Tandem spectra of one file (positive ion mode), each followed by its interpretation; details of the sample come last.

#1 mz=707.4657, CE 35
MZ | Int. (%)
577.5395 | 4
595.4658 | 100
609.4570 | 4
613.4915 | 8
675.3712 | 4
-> A weak lead: PA 35:3, C38H69O8P, [M+Na]+. This ion alone may not settle the call. Confidence 0.65. RT 2721 s.

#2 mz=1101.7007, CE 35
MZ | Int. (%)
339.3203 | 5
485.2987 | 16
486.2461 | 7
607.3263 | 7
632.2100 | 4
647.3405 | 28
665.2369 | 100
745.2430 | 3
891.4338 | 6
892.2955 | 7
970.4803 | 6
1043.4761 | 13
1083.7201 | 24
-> Tentatively Aureobasidin A, CCC(C)C1NC(=O)C2CCCN2C(=O)C(Cc2ccccc2)N(C)C(=O)C(Cc2ccccc2)NC(=O)C(C(C)C)N(C)C(=O)C(C(C)CC)OC(=O)C(C(C)(C)O)N(C)C(=O)C(CC(C)C)NC(=O)C(C(C)C)N(C)C1=O or a related isomer (C60H92N8O11, [M+H]+). This scan alone may not settle the call. Confidence 0.52. RT 2621 s.
Structure candidates for C60H92N8O11 [M+H]+, most likely first: Aureobasidin A, CCC(C)C1NC(=O)C2CCCN2C(=O)C(Cc2ccccc2)N(C)C(=O)C(Cc2ccccc2)NC(=O)C(C(C)C)N(C)C(=O)C(C(C)CC)OC(=O)C(C(C)(C)O)N(C)C(=O)C(CC(C)C)NC(=O)C(C(C)C)N(C)C1=O: 0.52 | CCC(C)C1OC(=O)C(C(C)(C)O)N(C)C(=O)C(CC(C)C)NC(=O)C(C(C)C)N(C)C(=O)C(CC(C)C)NC(=O)C2CCCN2C(=O)C(Cc2ccccc2)N(C)C(=O)C(Cc2ccccc2)NC(=O)C(C(C)C)N(C)C1=O: 0.08 | CCC(C)C1NC(=O)C2CCCN2C(=O)C(Cc2ccccc2)N(C)C(=O)C(Cc2ccccc2)NC(=O)C(C(C)C)N(C)C(=O)C(C(C)CC)OC(=O)C(C(O)CC)N(C)C(=O)C(CC(C)C)NC(=O)C(C(C)C)N(C)C1=O: 0.03 | other: 0.37
Annotated peaks: m/z 339.3203 C18H39N6+ | m/z 665.2369 C30H33N8O10+

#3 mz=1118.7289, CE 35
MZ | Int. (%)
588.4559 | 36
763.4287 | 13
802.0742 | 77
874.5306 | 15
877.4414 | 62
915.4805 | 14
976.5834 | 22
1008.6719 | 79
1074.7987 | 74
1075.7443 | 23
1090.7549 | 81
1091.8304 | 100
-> Tentative composition C60H96N9O11+. This ion alone may not settle the call. Some main peaks are unassigned, so the spectrum may be mixed. RT 2620 s.

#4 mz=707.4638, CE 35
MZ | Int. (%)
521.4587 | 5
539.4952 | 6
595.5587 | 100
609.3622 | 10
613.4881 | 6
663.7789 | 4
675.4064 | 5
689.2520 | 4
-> Tentative composition C38H69NaO8P+. This ion alone may not settle the call. Some main peaks are unassigned, so the spectrum may be mixed. RT 2708 s.

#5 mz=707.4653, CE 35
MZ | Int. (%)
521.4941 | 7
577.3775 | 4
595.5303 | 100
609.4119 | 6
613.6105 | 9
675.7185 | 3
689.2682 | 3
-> Tentative composition C38H69NaO8P+. This ion alone may not settle the call. Some main peaks are unassigned, so the spectrum may be mixed. RT 2664 s.

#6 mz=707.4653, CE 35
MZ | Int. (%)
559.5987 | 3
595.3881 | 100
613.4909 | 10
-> A weak lead: PA 35:3, C38H69O8P, [M+Na]+. This ion alone may not settle the call. Confidence 0.59. RT 2711 s.

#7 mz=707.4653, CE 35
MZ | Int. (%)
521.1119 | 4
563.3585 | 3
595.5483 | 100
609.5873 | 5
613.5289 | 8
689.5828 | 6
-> Tentative composition C38H69NaO8P+. This ion alone may not settle the call. Some main peaks are unassigned, so the spectrum may be mixed. RT 2716 s.

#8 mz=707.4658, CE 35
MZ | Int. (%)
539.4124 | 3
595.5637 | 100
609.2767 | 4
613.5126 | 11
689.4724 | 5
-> Tentative composition C38H69NaO8P+. This ion alone may not settle the call. Some main peaks are unassigned, so the spectrum may be mixed. RT 2660 s.

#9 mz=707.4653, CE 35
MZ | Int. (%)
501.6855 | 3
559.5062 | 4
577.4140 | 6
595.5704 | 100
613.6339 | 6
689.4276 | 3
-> Tentative composition C38H69NaO8P+. This ion alone may not settle the call. Some main peaks are unassigned, so the spectrum may be mixed. RT 2657 s.

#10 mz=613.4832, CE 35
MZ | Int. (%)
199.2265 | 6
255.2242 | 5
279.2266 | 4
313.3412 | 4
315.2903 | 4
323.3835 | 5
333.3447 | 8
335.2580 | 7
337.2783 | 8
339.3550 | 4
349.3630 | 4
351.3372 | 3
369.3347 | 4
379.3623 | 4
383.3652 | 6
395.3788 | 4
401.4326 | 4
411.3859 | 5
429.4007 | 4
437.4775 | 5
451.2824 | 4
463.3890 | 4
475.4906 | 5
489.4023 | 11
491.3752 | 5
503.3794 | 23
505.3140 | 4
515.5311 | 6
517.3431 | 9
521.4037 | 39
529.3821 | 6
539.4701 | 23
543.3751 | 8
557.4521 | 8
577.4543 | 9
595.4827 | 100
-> Tentative composition C39H65O5+. This spectrum alone may not be enough to confirm it. Some main peaks are unassigned, so the spectrum may be mixed. RT 2675 s.

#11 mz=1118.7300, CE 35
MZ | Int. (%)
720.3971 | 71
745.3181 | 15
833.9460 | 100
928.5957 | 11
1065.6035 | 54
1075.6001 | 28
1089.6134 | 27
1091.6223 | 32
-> Tentative composition C60H96N9O11+. This ion alone may not settle the call. Some main peaks are unassigned, so the spectrum may be mixed. RT 2622 s.

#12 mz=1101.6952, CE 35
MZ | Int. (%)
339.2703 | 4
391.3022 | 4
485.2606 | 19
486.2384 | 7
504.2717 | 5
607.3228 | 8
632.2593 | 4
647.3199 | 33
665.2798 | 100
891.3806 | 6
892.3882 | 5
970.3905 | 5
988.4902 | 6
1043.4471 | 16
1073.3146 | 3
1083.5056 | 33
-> Tentatively Aureobasidin A, CCC(C)C1NC(=O)C2CCCN2C(=O)C(Cc2ccccc2)N(C)C(=O)C(Cc2ccccc2)NC(=O)C(C(C)C)N(C)C(=O)C(C(C)CC)OC(=O)C(C(C)(C)O)N(C)C(=O)C(CC(C)C)NC(=O)C(C(C)C)N(C)C1=O or a related isomer (C60H92N8O11, [M+H]+). Confidence 0.57. RT 2628 s.
Structure candidates for C60H92N8O11 [M+H]+, most likely first: Aureobasidin A, CCC(C)C1NC(=O)C2CCCN2C(=O)C(Cc2ccccc2)N(C)C(=O)C(Cc2ccccc2)NC(=O)C(C(C)C)N(C)C(=O)C(C(C)CC)OC(=O)C(C(C)(C)O)N(C)C(=O)C(CC(C)C)NC(=O)C(C(C)C)N(C)C1=O: 0.57 | other: 0.43
Annotated peaks: m/z 665.2798 C34H41N4O10+

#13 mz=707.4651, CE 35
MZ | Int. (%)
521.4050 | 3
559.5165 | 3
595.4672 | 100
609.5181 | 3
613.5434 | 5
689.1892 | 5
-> A weak lead: PA 35:3, C38H69O8P, [M+Na]+. This ion alone may not settle the call. Confidence 0.67. RT 2714 s.

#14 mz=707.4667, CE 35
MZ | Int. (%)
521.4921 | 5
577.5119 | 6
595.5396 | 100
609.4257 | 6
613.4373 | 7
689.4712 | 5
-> Tentative composition C38H69NaO8P+. This ion alone may not settle the call. Some main peaks are unassigned, so the spectrum may be mixed. RT 2709 s.

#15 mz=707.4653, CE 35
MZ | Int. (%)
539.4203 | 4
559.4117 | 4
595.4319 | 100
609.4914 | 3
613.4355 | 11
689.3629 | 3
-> A weak lead: PA 35:3, C38H69O8P, [M+Na]+. This ion alone may not settle the call. Confidence 0.62. RT 2718 s.

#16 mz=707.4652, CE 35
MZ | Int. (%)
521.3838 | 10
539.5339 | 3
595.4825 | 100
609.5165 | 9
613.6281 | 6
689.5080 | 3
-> Tentative composition C38H69NaO8P+. This ion alone may not settle the call. RT 2720 s.

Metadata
Source given for the study: Brassica oleracea var. capitata
MS platform: LTQ-FT (Thermo Fisher Scientific)
Sample: cultivar: Satsuki Jouou; tissue: leaf; organism: Brassica oleracea var. capitata
Project: Comparison of leaf metabolites among cabbage varieties
